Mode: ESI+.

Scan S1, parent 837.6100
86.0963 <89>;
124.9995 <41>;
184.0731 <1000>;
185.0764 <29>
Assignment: Tentative composition C47H86N2O8P+. Retention 11.9 min.
Fragment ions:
86.0963 = C5H12N+
124.9995 = C2H6O4P+
184.0731 = C5H15NO4P+

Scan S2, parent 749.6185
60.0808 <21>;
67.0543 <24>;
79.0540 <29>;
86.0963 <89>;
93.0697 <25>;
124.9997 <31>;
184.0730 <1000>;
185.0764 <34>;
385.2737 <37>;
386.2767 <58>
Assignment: Small ions: 86.0963 C5H12N+. Ranked ion formulas (unconfirmed): C41H86N2O7P+, score 0.08. The spectrum may be mixed. Retention 11.9 min.

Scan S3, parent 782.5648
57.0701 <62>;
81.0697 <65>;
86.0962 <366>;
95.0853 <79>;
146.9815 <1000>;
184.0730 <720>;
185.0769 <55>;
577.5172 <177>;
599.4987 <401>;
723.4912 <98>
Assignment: C42H82NNaO8P+; most likely C42H82NO8P as [M+Na]+. No structure assigned. Estimated probability 0.73. Retention 12.0 min.
Fragment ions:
57.0701 = C4H9+
81.0697 = C6H9+
86.0962 = C5H12N+
95.0853 = C7H11+
146.9815 = C2H5NaO4P+
599.4987 = C37H68NaO4+ (C5H14NO4P lost)
723.4912 = C39H73NaO8P+ (C3H9N lost)

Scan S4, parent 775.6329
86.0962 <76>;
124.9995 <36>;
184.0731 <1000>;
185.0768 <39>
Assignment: Probably SM 38:1;O3, C43H88N2O7P, as [M]+. Estimated probability 0.85. Retention 12.0 min.
Fragment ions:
86.0962 = C5H12N+
184.0731 = C5H15NO4P+

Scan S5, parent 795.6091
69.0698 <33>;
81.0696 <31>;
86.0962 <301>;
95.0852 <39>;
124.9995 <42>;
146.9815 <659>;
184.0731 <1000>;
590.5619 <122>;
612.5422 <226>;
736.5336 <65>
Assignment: Probably PC O-38:5, C46H84NO7P, as [M+H]+. The selected precursor is its M+1 isotope peak. Estimated probability 0.89. Retention 12.0 min.

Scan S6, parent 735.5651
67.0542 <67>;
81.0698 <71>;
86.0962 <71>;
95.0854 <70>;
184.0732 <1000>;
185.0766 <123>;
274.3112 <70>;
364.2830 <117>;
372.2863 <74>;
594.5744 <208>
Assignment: Probably PE 34:1, C39H76NO8P, as [M+NH4]+. Another ion of the same compound would help confirm this. Estimated probability 0.80. Retention 12.1 min.
Fragment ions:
67.0542 = C5H7+
81.0698 = C6H9+
86.0962 = C5H12N+
95.0854 = C7H11+
184.0732 = C5H15NO4P+
364.2830 = C22H38NO3+

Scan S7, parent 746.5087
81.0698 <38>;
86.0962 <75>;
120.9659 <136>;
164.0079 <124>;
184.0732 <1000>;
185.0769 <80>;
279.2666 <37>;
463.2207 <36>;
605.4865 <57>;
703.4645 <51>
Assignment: Tentative composition C41H74NNaO7P+. Likely class: Glycerophospholipids. Estimated probability 0.72. Retention 12.1 min.
Fragment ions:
86.0962 = C5H12N+
164.0079 = C2H8NNaO4P+
703.4645 = C39H69NaO7P+ (C2H5N lost)

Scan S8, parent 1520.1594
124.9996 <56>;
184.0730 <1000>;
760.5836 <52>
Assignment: Probably PC 34:1, C42H82NO8P, as [2M+H]+. Another ion of the same compound would help confirm this. Estimated probability 0.87. Retention 12.1 min.
Fragment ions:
124.9996 = C2H6O4P+
184.0730 = C5H15NO4P+

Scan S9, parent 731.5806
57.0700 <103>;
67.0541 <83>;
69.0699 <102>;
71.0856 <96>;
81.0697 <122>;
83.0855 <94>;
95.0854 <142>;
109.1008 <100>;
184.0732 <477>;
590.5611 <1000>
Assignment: Neutral losses: C2H8NO4P to 590.5611. Small ions: 109.1008 C8H13+, 95.0854 C7H11+, 83.0855 C6H11+, 81.0697 C6H9+, 71.0856 C5H11+, 69.0699 C5H9+, 67.0541 C5H7+, 57.0700 C4H9+. Retention 12.1 min.

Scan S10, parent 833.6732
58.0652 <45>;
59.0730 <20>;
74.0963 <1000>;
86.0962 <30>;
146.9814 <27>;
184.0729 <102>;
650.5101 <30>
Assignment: C46H94N2O8P+; most likely C46H90NO8P as [M+NH4]+. No structure assigned. Estimated probability 0.72. Retention 12.1 min.
Fragment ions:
58.0652 = C3H8N+
74.0963 = C4H12N+
184.0729 = C5H15NO4P+

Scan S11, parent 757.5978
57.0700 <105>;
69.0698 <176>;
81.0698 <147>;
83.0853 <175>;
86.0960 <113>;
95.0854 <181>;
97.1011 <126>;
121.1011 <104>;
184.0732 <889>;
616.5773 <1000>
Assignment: Neutral losses: C2H8NO4P to 616.5773. Small ions: 121.1011 C9H13+, 97.1011 C7H13+, 95.0854 C7H11+, 86.0960 C5H12N+, 83.0853 C6H11+, 81.0698 C6H9+, 69.0698 C5H9+, 57.0700 C4H9+. Retention 12.2 min.

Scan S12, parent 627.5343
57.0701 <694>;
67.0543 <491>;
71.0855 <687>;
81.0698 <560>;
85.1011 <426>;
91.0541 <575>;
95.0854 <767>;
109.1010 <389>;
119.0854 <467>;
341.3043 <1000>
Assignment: Tentative composition C41H71O4+. Estimated probability 0.51. Retention 12.3 min.
Fragment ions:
57.0701 = C4H9+
67.0543 = C5H7+
71.0855 = C5H11+
81.0698 = C6H9+
85.1011 = C6H13+
91.0541 = C7H7+
95.0854 = C7H11+
109.1010 = C8H13+
119.0854 = C9H11+
341.3043 = C21H41O3+

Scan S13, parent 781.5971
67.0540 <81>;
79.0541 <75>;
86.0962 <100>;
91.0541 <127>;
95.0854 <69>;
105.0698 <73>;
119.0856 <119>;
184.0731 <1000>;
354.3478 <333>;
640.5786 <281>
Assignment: Neutral losses: C2H8NO4P to 640.5786. Small ions: 119.0856 C9H11+, 105.0698 C8H9+, 95.0854 C7H11+, 91.0541 C7H7+, 86.0962 C5H12N+, 79.0541 C6H7+, 67.0540 C5H7+. Retention 12.3 min.

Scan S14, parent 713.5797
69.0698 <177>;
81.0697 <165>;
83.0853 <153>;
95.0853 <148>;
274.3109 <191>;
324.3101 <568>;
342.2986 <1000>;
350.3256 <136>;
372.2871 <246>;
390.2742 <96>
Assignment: Small ions: 95.0853 C7H11+, 83.0853 C6H11+, 81.0697 C6H9+, 69.0698 C5H9+. Retention 12.4 min.

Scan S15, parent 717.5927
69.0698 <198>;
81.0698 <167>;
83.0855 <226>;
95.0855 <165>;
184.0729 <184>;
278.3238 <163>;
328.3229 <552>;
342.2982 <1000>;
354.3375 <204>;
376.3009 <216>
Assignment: Small ions: 95.0855 C7H11+, 83.0855 C6H11+, 81.0698 C6H9+, 69.0698 C5H9+. Retention 12.4 min.

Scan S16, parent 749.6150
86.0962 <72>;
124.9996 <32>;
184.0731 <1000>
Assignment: Ranked ion formulas (unconfirmed): C41H86N2O7P+, score 0.89. Assuming C41H86N2O7P+: peaks explained: 184.0731 C5H15NO4P+, 86.0962 C5H12N+. Retention 12.5 min.

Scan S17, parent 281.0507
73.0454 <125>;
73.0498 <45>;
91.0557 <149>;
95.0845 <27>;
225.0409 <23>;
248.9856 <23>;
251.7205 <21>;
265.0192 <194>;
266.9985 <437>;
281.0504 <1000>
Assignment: Likely siloxane background ion. Estimated probability 0.95. Retention 12.5 min.

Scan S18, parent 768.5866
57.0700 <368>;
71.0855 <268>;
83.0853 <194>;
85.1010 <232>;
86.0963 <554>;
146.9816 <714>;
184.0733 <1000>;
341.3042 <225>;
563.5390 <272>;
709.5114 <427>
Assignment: Tentative composition C42H84NNaO7P+. Estimated probability 0.85. Retention 12.5 min.
Fragment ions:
57.0700 = C4H9+
71.0855 = C5H11+
83.0853 = C6H11+
85.1010 = C6H13+
86.0963 = C5H12N+
146.9816 = C2H5NaO4P+
341.3042 = C21H41O3+
563.5390 = C37H71O3+
709.5114 = C39H75NaO7P+ (C3H9N lost)

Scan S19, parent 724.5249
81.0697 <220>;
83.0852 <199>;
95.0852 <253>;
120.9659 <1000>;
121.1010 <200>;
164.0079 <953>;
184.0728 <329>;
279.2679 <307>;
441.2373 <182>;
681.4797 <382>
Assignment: Ion formula C39H76NNaO7P+; adduct and structure open. Likely class: Glycerophospholipids. Estimated probability 0.97. Retention 12.5 min.
Fragment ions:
81.0697 = C6H9+
83.0852 = C6H11+
95.0852 = C7H11+
121.1010 = C9H13+
164.0079 = C2H8NNaO4P+
279.2679 = C19H35O+
441.2373 = C21H39NaO6P+
681.4797 = C37H71NaO7P+ (C2H5N lost)

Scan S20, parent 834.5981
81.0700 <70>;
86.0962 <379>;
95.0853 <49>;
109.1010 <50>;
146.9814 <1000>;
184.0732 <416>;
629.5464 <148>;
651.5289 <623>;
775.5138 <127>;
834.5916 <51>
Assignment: C46H86NNaO8P+; most likely C46H86NO8P as [M+Na]+. No structure assigned. Estimated probability 0.83. Retention 12.5 min.
Fragment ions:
81.0700 = C6H9+
86.0962 = C5H12N+
95.0853 = C7H11+
109.1010 = C8H13+
146.9814 = C2H5NaO4P+
629.5464 = C39H74NaO4+
834.5916 = C46H86NNaO8P+ (precursor)

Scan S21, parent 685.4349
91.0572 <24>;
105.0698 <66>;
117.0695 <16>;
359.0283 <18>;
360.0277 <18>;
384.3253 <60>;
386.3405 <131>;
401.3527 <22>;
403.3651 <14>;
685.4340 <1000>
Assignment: Ion formula C42H63NaO4P+; adduct and structure open. Another ion of the same compound would help confirm this. Retention 12.6 min.

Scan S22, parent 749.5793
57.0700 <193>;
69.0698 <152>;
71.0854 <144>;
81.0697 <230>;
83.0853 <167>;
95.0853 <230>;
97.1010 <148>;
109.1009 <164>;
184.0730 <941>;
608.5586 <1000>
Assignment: Tentative composition C40H82N2O8P+. Estimated probability 0.51. Retention 12.7 min.
Fragment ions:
57.0700 = C4H9+
69.0698 = C5H9+
71.0854 = C5H11+
81.0697 = C6H9+
83.0853 = C6H11+
95.0853 = C7H11+
97.1010 = C7H13+
109.1009 = C8H13+
184.0730 = C5H15NO4P+
608.5586 = C38H74NO4+ (C2H8NO4P lost)

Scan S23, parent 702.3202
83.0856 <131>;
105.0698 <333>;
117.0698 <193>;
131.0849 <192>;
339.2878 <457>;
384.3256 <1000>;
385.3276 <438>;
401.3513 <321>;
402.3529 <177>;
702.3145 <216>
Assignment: Small ions: 131.0849 C10H11+, 117.0698 C9H9+, 105.0698 C8H9+, 83.0856 C6H11+. Ranked ion formulas (unconfirmed): C39H48N3O7S+, score 0.11. Retention 12.7 min.

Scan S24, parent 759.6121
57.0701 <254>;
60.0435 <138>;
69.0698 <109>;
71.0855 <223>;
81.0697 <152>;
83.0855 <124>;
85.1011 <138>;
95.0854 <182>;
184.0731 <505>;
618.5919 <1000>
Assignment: Neutral losses: C2H8NO4P to 618.5919. Small ions: 95.0854 C7H11+, 85.1011 C6H13+, 83.0855 C6H11+, 81.0697 C6H9+, 71.0855 C5H11+, 69.0698 C5H9+, 57.0701 C4H9+. Retention 12.7 min.

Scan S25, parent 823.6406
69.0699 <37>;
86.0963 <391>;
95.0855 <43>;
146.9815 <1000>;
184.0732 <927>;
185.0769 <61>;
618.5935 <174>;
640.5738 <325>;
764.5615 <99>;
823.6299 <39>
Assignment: Ion formula C48H89NO7P+; adduct and structure open. Likely class: Glycerophospholipids. The selected precursor is its M+1 isotope peak. Estimated probability 0.96. Retention 12.8 min.

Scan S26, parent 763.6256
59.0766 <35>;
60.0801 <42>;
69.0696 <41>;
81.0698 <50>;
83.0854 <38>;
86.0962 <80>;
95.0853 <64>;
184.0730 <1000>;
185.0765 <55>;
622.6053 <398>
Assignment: Neutral losses: C2H8NO4P to 622.6053. Small ions: 95.0853 C7H11+, 86.0962 C5H12N+. Retention 12.8 min.

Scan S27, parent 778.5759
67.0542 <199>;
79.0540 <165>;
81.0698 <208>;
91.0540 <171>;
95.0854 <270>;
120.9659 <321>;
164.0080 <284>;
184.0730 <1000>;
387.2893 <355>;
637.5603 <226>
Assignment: Tentative composition C45H81NO7P+. Estimated probability 0.58. Retention 12.8 min.
Fragment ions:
67.0542 = C5H7+
79.0540 = C6H7+
81.0698 = C6H9+
91.0540 = C7H7+
95.0854 = C7H11+
184.0730 = C5H15NO4P+
387.2893 = C25H39O3+

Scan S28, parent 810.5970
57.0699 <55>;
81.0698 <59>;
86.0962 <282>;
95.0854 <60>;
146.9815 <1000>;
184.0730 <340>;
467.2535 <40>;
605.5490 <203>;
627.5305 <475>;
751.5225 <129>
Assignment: Tentative composition C46H85NO8P+. This scan alone may not settle the call. Retention 12.8 min.

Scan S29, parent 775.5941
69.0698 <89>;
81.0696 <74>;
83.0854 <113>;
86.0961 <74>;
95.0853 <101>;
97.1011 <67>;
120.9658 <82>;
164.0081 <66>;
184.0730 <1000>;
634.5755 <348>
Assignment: Neutral losses: C2H8NO4P to 634.5755. Small ions: 97.1011 C7H13+, 95.0853 C7H11+, 86.0961 C5H12N+, 83.0854 C6H11+, 81.0696 C6H9+, 69.0698 C5H9+. Retention 12.8 min.

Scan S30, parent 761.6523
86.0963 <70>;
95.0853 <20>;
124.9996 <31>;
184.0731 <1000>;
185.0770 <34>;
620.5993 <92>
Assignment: C43H90N2O6P+; most likely C43H89N2O6P as [M+H]+. No structure assigned. Estimated probability 0.87. The spectrum may be mixed. Retention 12.8 min.
Fragment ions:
86.0963 = C5H12N+
184.0731 = C5H15NO4P+

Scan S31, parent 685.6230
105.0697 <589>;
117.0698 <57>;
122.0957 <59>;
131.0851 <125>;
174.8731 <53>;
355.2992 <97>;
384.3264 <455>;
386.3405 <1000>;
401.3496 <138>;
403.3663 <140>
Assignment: Tentative composition C44H81N2O3+. Estimated probability 0.67. Retention 12.9 min.
Possible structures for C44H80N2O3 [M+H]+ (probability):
CCCCCCCCCCCCCCCCCC(=O)NCc1cccc(CNC(=O)CCCCCCCCCCC(O)CCCCCC)c1 (0.15)
CCCCCCCCCCCCCCCCCC(=O)NCc1ccc(CNC(=O)CCCCCCCCCCC(O)CCCCCC)cc1 (in silico) (0.04)
other (0.81)
Fragment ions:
105.0697 = C8H9+
117.0698 = C9H9+
122.0957 = C8H12N+
131.0851 = C10H11+
355.2992 = C25H39O+
384.3264 = C26H42NO+
386.3405 = C26H44NO+
403.3663 = C26H47N2O+

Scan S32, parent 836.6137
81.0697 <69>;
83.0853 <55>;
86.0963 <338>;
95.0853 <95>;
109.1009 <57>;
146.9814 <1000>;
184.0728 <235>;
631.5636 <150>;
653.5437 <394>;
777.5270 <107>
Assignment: C46H88NNaO8P+; most likely C46H88NO8P as [M+Na]+. No structure assigned. Estimated probability 0.86. Retention 13.0 min.
Fragment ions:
81.0697 = C6H9+
83.0853 = C6H11+
86.0963 = C5H12N+
95.0853 = C7H11+
109.1009 = C8H13+
146.9814 = C2H5NaO4P+

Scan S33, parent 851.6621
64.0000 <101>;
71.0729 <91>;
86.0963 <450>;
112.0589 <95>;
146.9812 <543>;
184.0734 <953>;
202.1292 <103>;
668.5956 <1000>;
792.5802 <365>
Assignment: Tentative composition C47H93N2NaO7P+. Estimated probability 0.64. Retention 13.0 min.
Fragment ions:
86.0963 = C5H12N+
146.9812 = C2H5NaO4P+

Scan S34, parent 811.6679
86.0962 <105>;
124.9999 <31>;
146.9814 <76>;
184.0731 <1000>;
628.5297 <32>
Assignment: Probably SM 42:3;O2, C47H91N2O6P, as [M+H]+. Estimated probability 0.76. Retention 13.0 min.
Fragment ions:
86.0962 = C5H12N+
184.0731 = C5H15NO4P+

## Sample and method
Organism or sample type: Homo sapiens
Acquired on: Thermo Q Exactive Orbitrap
Preparation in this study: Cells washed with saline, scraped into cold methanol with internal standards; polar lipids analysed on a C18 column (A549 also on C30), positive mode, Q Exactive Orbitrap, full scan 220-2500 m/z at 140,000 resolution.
Material: lung cancer cells
Time: 24 hours
Genotype: wild type
Strain: A549
Method: reversed phase C18, positive mode
Dataset: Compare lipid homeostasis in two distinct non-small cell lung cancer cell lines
